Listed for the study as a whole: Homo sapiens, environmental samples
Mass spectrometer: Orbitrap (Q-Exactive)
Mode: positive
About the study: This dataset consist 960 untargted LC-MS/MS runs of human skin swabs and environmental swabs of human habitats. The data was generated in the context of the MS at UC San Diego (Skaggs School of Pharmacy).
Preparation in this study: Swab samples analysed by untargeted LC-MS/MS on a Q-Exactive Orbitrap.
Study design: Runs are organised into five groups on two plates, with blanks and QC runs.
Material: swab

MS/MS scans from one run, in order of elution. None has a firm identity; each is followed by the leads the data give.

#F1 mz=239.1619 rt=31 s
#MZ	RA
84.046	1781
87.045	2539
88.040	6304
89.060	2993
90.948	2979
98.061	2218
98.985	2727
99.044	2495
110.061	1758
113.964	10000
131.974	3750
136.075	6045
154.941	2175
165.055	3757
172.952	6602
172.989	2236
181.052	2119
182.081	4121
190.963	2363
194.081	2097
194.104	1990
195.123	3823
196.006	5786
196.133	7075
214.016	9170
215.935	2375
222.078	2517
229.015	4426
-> Neutral losses: C2H7N to 194.104. Small ions: 89.060 C4H9O2+. Formula: undetermined. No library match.

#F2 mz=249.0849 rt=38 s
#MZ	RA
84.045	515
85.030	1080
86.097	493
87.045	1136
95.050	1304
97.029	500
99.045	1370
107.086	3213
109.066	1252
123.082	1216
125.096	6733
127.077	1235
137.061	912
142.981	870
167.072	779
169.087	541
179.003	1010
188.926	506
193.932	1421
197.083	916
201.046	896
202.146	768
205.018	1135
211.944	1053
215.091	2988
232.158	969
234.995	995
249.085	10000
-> Composition C10H14N2NaO4+; not identified further. Another ion of the same compound would help confirm this.

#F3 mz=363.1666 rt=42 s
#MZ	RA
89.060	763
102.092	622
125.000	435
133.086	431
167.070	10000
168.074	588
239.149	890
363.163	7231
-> Small ions: 102.092 C5H12NO+, 89.060 C4H9O2+. Formula: undetermined. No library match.

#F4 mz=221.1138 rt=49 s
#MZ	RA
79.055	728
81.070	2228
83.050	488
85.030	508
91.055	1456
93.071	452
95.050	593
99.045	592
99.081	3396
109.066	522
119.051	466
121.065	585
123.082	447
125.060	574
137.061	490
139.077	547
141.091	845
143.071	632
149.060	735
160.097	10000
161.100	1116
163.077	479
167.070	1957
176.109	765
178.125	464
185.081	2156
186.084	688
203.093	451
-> Small ions: 143.071 C7H11O3+, 99.081 C6H11O+, 99.045 C5H7O2+, 95.050 C6H7O+, 81.070 C6H9+, 79.055 C6H7+. Formula candidates: C8H17N2O5+ (61% of fragment height). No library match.

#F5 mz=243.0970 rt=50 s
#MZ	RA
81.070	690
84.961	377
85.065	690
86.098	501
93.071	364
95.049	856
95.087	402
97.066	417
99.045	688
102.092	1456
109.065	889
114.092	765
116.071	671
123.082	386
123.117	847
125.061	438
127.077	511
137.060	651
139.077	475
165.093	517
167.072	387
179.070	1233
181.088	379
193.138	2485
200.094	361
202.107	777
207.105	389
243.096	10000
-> Small ions: 116.071 C5H10NO2+, 114.092 C6H12NO+, 109.065 C7H9O+, 102.092 C5H12NO+, 95.049 C6H7O+, 85.065 C5H9O+, 81.070 C6H9+. Formula: undetermined. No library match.

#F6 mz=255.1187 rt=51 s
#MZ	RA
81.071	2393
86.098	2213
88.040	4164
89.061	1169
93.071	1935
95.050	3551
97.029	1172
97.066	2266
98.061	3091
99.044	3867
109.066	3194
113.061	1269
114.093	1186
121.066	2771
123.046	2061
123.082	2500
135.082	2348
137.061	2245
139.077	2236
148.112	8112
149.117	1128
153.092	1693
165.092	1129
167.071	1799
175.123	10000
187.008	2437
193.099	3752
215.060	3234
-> Small ions: 165.092 C10H13O2+, 153.092 C9H13O2+, 137.061 C8H9O2+, 93.071 C7H9+, 88.040 C3H6NO2+. Formula: undetermined. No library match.

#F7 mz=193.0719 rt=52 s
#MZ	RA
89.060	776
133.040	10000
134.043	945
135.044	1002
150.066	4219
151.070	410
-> Likely formula C8H8N4O2 ([M+H]+, ion C8H9N4O2+). Estimated probability 0.80.
Peaks:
133.040: C7H5N2O+
150.066: C7H8N3O+

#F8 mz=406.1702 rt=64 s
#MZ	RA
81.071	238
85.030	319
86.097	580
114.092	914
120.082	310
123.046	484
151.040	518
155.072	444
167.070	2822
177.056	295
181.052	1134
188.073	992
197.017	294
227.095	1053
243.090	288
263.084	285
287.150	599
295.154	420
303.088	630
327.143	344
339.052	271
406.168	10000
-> Small ions: 114.092 C6H12NO+, 86.097 C5H12N+. Formula: undetermined. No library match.
